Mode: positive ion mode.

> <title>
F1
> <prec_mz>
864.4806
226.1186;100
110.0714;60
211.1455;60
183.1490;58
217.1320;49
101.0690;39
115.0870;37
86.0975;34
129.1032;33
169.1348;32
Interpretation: Low-mass fragments fit 115.0870 C5H11N2O+, 86.0975 C5H12N+. Observed at 298 s.

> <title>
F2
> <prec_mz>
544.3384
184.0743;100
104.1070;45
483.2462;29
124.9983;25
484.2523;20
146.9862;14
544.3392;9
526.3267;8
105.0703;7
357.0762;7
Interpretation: A weak lead: LPC 20:4, C28H50NO7P, [M+H]+. Observed at 385 s.
Fragment ions: 104.1070 C5H14NO+ | 105.0703 C8H9+ | 526.3267 C28H49NO6P+ (loss of H2O) | 544.3392 C28H51NO7P+ precursor

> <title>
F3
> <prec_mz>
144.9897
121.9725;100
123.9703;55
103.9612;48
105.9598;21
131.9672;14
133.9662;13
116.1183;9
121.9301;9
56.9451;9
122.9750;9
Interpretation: Likely inorganic or metal-containing ion. Observed at 793 s.

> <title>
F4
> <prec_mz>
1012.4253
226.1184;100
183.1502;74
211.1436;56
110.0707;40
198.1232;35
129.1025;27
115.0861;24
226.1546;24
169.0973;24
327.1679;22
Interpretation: Low-mass fragments fit 115.0861 C5H11N2O+. Observed at 294 s.

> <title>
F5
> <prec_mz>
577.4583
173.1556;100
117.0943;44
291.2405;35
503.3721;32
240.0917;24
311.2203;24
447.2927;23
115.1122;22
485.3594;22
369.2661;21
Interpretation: Low-mass fragments fit 173.1556 C10H21O2+. Observed at 571 s.

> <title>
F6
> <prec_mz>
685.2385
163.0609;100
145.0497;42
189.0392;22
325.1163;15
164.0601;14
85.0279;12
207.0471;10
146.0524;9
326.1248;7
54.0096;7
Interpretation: Ion formula probably C24H45O22+. Observed at 35 s.
Fragment ions: 85.0279 C4H5O2+ | 145.0497 C6H9O4+ | 163.0609 C6H11O5+ | 189.0392 C7H9O6+ | 325.1163 C12H21O10+

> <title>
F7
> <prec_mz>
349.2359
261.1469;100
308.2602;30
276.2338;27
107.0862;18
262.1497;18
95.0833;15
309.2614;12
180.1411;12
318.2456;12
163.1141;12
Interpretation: Low-mass fragments fit 107.0862 C8H11+. Observed at 466 s.

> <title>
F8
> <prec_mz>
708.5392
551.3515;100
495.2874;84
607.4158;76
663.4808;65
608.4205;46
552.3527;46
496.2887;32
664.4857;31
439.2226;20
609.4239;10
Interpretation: Mass differences fit C2H7N to 663.4808. Ranked ion formulas (unconfirmed): C41H74NO8+ (91% of fragment height); C48H70NO3+ (88% of fragment height). Observed at 689 s.

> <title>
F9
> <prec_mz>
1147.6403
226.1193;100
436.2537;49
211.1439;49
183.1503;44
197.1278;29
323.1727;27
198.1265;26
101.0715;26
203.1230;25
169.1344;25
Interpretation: Low-mass fragments fit 101.0715 C4H9N2O+. Observed at 299 s.

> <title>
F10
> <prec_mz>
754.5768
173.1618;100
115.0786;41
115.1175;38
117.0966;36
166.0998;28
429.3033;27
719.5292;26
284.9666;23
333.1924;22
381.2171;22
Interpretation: Ion formula probably C43H81NO7P+. Much of the strong signal is not assigned to this ion. Observed at 653 s.

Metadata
Source: Homo sapiens
MS platform: maXis
Study design: Untargeted LC-MS metabolomics of human breast milk samples to detect maternal drugs and dietary compounds in milk. The runs are milk samples from mothers plus blanks; there is no experimental group design.
Run details: material: breast milk; method: RPLC positive mode, maXis impact HD
Study: human breast milk metabolomics (positive mode)
